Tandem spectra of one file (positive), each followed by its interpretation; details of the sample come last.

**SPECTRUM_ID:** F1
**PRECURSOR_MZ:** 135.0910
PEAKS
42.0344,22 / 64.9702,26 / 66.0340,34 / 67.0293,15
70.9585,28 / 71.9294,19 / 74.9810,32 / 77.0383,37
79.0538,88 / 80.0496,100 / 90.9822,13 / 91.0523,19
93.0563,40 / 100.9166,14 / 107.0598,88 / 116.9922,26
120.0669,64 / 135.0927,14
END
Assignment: Precursor loses C2H4 to 107.0598, C5H8 to 67.0293. Small ions: 107.0598 C6H7N2+, 80.0496 C5H6N+, 79.0538 C6H7+, 77.0383 C6H5+, 67.0293 C3H3N2+, 66.0340 C4H4N+.

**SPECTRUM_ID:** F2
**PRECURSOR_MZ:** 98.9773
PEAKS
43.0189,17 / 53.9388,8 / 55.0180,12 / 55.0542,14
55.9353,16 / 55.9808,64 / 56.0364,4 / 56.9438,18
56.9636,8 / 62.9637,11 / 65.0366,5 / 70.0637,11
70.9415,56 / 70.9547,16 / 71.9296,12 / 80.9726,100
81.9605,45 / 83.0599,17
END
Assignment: Likely inorganic or metal-containing ion. (p = 0.80).

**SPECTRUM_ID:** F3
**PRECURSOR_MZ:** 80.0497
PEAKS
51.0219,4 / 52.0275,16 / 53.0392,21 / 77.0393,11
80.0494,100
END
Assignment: The ion is C5H6N+.

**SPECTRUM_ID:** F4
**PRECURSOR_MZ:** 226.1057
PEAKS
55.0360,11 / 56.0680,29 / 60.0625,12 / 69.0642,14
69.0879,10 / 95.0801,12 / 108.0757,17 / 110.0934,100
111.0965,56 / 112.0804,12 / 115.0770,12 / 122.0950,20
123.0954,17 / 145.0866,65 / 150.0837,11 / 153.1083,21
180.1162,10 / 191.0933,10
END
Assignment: Unknown.

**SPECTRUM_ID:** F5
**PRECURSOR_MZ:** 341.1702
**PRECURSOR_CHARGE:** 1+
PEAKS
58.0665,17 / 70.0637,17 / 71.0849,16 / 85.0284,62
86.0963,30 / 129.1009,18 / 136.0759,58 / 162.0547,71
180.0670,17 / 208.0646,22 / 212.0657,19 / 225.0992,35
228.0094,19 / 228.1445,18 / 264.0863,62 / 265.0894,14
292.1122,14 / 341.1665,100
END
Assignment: Small ions: 136.0759 C8H10NO+, 86.0963 C5H12N+, 85.0284 C4H5O2+. Commonly read as 136.0759 (tyrosine immonium), 86.0963 (leucine or isoleucine immonium), though other structures fit. Candidate ion formulas, none certain: C16H25N2O6+ (47% of fragment height).

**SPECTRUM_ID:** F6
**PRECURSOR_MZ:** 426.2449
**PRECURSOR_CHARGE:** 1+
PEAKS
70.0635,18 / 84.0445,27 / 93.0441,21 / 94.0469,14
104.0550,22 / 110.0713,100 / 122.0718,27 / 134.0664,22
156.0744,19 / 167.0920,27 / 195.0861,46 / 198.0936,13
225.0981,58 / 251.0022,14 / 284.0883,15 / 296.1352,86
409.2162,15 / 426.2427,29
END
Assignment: Small ions: 167.0920 C7H11N4O+, 110.0713 C5H8N3+, 84.0445 C4H6NO+. Commonly read as 110.0713 (histidine immonium), 84.0445 (glutamate or glutamine fragment), though other structures fit.

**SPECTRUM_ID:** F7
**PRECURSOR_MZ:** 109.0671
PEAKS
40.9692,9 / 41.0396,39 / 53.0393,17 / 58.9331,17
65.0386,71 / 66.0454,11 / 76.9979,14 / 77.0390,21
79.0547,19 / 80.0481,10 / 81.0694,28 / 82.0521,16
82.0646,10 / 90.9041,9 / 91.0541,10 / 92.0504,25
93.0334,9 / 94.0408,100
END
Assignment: Unknown.

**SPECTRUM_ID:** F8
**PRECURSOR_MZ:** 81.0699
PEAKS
40.0035,8 / 41.0391,100 (C3H5+ (loss of C3H4)) / 41.0637,3 / 53.0392,54 (C4H5+ (loss of C2H4))
62.9631,26 / 79.0527,28 / 81.0683,20
END
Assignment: Tentative composition C6H9+. (p = 0.73).

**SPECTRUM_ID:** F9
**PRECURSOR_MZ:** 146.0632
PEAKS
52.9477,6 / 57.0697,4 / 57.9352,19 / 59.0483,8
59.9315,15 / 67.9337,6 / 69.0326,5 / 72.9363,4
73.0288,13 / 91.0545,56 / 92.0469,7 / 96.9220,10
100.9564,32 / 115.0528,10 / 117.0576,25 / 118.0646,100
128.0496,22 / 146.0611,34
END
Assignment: Tentative composition C6H12NOS+. The call may need more than this one scan. Much of the strong signal is not assigned to this ion.

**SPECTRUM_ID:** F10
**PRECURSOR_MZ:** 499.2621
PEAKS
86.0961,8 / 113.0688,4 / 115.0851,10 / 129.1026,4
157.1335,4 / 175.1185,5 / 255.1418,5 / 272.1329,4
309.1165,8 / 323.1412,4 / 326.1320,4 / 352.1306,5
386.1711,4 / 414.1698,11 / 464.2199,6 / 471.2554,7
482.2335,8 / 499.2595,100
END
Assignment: Small ions: 157.1335 C8H17N2O+, 86.0961 C5H12N+. Commonly read as 86.0961 (leucine or isoleucine immonium), though other structures fit.

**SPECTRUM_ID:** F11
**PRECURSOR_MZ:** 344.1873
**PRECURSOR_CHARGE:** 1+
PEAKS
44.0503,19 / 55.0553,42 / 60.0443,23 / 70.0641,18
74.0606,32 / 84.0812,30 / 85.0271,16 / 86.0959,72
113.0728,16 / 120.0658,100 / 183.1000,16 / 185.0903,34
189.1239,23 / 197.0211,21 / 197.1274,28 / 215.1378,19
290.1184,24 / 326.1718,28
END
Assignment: Small ions: 120.0658 C4H10NO3+, 86.0959 C5H12N+, 60.0443 C2H6NO+. Commonly read as 86.0959 (leucine or isoleucine immonium), though other structures fit.

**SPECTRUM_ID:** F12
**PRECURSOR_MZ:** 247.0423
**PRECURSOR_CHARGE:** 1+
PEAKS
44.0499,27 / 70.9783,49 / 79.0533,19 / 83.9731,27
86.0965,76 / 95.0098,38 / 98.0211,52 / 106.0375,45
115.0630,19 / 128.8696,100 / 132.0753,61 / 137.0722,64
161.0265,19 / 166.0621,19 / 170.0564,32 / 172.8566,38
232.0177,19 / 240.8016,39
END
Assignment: Small ions: 44.0499 C2H6N+.

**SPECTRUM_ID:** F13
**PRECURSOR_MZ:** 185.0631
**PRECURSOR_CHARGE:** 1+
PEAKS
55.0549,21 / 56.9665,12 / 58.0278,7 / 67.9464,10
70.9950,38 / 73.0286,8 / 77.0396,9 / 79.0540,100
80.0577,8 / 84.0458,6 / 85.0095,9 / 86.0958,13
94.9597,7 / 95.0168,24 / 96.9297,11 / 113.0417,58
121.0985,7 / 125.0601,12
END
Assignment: Small ions: 79.0540 C6H7+, 73.0286 C3H5O2+.

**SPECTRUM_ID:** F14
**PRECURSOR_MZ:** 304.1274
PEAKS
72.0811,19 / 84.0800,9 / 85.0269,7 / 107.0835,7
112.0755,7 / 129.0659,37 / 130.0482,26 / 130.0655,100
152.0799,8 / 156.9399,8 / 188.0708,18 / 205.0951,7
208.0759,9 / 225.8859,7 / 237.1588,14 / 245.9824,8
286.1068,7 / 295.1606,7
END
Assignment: Small ions: 129.0659 C5H9N2O2+, 112.0755 C6H10NO+, 72.0811 C4H10N+.

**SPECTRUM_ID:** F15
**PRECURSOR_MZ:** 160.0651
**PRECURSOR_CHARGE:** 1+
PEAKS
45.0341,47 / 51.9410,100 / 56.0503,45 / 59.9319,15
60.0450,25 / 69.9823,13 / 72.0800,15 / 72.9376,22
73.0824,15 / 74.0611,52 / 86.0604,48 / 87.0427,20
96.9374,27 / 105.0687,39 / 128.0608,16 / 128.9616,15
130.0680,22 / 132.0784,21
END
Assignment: No confident match or formula.

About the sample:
Sample origin: Homo sapiens
Acquired on: 6545 Q-TOF LC/MS
Study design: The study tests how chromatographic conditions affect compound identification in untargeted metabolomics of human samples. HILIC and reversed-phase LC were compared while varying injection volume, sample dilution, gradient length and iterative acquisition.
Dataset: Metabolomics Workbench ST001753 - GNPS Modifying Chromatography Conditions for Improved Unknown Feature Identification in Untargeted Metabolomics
